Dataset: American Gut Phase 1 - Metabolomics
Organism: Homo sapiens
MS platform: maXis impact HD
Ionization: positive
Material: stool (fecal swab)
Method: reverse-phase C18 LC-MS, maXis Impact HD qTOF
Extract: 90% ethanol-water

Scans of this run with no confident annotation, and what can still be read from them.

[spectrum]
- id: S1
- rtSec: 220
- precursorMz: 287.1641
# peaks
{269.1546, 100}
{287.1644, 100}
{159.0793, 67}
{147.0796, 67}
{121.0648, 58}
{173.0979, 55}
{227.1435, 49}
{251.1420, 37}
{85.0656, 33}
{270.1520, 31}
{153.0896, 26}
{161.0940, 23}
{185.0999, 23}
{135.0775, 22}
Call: Mass differences fit 2 H2O to 251.1420, C2H4O2 to 227.1435. Small ions: 121.0648 C8H9O+. No confident formula. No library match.

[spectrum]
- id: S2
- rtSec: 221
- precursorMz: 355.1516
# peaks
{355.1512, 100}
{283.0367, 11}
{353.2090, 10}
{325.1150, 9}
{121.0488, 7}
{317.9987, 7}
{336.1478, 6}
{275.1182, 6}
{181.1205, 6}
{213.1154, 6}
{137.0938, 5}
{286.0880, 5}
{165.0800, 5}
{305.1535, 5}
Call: Composition C19H24NaO5+; not identified further. Another ion of the same compound would help confirm this.

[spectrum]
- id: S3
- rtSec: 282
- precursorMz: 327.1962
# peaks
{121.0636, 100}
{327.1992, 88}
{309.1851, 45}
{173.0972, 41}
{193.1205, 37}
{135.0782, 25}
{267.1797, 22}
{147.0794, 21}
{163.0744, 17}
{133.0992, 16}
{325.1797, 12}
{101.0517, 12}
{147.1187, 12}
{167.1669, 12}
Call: Mass differences fit H2O to 309.1851. No confident formula. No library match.

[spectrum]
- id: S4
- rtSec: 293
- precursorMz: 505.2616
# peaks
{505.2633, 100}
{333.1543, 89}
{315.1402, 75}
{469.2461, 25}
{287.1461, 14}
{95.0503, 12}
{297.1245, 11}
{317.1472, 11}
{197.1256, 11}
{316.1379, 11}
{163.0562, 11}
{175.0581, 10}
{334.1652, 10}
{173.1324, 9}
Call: Small ions: 173.1324 C13H17+. No confident formula. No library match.

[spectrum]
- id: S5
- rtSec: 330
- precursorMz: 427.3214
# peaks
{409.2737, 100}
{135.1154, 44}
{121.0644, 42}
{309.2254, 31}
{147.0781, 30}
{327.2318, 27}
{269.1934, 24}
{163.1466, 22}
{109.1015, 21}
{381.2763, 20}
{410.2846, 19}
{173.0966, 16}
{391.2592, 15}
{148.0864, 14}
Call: Tentative composition C28H43O3+. Some main peaks are unassigned, so the spectrum may be mixed.

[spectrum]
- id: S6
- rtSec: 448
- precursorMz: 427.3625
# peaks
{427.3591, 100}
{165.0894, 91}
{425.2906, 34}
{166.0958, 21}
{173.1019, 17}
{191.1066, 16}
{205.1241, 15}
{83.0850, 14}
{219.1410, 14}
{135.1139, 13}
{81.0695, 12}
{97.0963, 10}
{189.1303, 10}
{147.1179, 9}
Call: Small ions: 173.1019 C6H13N4O2+, 83.0850 C6H11+, 81.0695 C6H9+. No confident formula. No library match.

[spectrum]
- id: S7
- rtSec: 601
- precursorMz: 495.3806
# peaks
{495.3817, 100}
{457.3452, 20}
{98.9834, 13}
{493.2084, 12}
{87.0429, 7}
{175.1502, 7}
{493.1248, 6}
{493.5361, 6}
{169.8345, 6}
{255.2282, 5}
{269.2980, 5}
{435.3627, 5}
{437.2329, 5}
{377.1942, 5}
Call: Composition C31H52NaO3+; not identified further. Another ion of the same compound would help confirm this.

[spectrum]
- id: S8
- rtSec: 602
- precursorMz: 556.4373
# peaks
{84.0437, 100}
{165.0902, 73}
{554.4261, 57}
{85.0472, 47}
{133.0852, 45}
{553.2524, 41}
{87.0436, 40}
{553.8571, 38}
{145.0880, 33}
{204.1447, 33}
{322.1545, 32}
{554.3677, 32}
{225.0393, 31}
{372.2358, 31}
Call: Small ions: 87.0436 C4H7O2+, 84.0437 C4H6NO+. Often a marker: 84.0437 (glutamate or glutamine fragment); isomers are possible. No confident formula. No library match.
